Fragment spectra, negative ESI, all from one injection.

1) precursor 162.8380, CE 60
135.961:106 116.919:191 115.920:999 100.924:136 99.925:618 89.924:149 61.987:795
Likely inorganic or metal-containing ion. (p = 0.80). Eluted at 8.2 min.

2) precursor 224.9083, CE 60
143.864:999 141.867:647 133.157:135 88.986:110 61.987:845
Likely inorganic or metal-containing ion. (p = 0.80). Eluted at 8.2 min.

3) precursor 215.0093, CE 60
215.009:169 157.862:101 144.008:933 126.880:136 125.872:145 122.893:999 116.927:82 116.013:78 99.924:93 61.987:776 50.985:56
Likely inorganic or metal-containing ion. (p = 0.80) The spectrum may be mixed. Eluted at 8.3 min.

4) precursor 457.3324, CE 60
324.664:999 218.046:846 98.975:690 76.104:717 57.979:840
Best ion formula, uncertain: C29H45O4-. Some main peaks are unassigned, so the spectrum may be mixed. Eluted at 8.3 min.

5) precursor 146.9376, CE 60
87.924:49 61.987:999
Likely inorganic or metal-containing ion. (p = 0.80) The spectrum may be mixed. Eluted at 8.3 min.

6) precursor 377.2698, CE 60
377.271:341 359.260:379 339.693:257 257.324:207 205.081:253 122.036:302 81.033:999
Best ion formula, uncertain: C23H37O4-. Some main peaks are unassigned, so the spectrum may be mixed. Eluted at 8.4 min.

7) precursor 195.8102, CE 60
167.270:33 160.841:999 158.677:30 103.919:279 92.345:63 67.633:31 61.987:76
Likely inorganic or metal-containing ion. A better scan would help confirm this. (p = 0.78) The spectrum may be mixed. Eluted at 8.4 min.

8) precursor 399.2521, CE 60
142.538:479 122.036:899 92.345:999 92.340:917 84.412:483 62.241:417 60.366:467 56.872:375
The ion is C23H36NaO4-. Another ion of the same compound would help confirm this. Some main peaks are unassigned, so the spectrum may be mixed. Eluted at 8.4 min.

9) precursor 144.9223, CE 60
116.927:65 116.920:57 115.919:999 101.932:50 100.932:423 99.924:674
Likely inorganic or metal-containing ion. (p = 0.80). Eluted at 8.5 min.

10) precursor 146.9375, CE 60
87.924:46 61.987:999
Likely inorganic or metal-containing ion. (p = 0.80) The spectrum may be mixed. Eluted at 8.6 min.

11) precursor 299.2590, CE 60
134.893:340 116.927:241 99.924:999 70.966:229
Best ion formula, uncertain: C18H35O3-. Some main peaks are unassigned, so the spectrum may be mixed. Eluted at 8.6 min.

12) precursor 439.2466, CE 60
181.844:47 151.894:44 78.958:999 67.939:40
Best ion formula, uncertain: C20H40O8P-. A better scan would help confirm this. Eluted at 8.6 min.

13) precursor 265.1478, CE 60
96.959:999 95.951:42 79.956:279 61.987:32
Best ion formula, uncertain: C12H25O4S-. A better scan would help confirm this. Eluted at 8.6 min.

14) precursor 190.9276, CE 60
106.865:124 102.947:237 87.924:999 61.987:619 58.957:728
Likely inorganic or metal-containing ion. (p = 0.80). Eluted at 8.7 min.

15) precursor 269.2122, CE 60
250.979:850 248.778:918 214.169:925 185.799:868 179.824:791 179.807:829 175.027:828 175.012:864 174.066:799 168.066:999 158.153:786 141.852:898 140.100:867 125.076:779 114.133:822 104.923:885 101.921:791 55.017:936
Best ion formula, uncertain: C16H29O3-. Some main peaks are unassigned, so the spectrum may be mixed. Eluted at 8.7 min.

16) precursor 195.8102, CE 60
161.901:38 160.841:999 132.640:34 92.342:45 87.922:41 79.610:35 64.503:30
Likely inorganic or metal-containing ion. A better scan would help confirm this. (p = 0.78). Eluted at 8.7 min.

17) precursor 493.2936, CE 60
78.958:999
Best ion formula, uncertain: C24H46O8P-. A better scan would help confirm this. Eluted at 8.8 min.

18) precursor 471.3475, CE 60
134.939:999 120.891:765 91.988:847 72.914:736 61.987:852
The ion is C30H47O4-. A better scan would help confirm this. Some main peaks are unassigned, so the spectrum may be mixed. Eluted at 8.8 min.

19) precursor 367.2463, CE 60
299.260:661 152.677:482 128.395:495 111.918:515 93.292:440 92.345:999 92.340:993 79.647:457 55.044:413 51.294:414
Best ion formula, uncertain: C19H36NaO5-. Another ion of the same compound would help confirm this. Some main peaks are unassigned, so the spectrum may be mixed. Eluted at 8.8 min.

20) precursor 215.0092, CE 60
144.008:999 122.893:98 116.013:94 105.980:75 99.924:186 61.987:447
Likely inorganic or metal-containing ion. (p = 0.80). Eluted at 8.9 min.

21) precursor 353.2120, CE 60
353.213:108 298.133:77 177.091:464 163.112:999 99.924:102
Ion C23H29O3-, likely [M-H]- of C23H30O3; structure open. Eluted at 8.9 min.

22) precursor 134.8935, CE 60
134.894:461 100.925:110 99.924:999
Likely inorganic or metal-containing ion. A better scan would help confirm this. (p = 0.78). Eluted at 8.9 min.

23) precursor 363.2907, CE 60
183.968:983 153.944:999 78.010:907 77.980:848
Best ion formula, uncertain: C23H39O3-. Some main peaks are unassigned, so the spectrum may be mixed. Eluted at 8.9 min.

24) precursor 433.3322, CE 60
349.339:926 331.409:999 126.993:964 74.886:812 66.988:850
Best ion formula, uncertain: C27H45O4-. Another ion of the same compound would help confirm this. Some main peaks are unassigned, so the spectrum may be mixed. Eluted at 8.9 min.

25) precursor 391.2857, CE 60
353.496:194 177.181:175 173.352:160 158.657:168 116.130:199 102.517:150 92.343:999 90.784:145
Best ion formula, uncertain: C24H39O4-. A better scan would help confirm this. Some main peaks are unassigned, so the spectrum may be mixed. Eluted at 9.0 min.

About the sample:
Organism or sample type: Rattus norvegicus
MS platform: Thermo Q Exactive Orbitrap
Material: feces
Time: 2 weeks
Health: CCl4-induced liver fibrosis
Treatment: normal saline (CCl4 model control)
This injection: concentration: 0.90%
Project: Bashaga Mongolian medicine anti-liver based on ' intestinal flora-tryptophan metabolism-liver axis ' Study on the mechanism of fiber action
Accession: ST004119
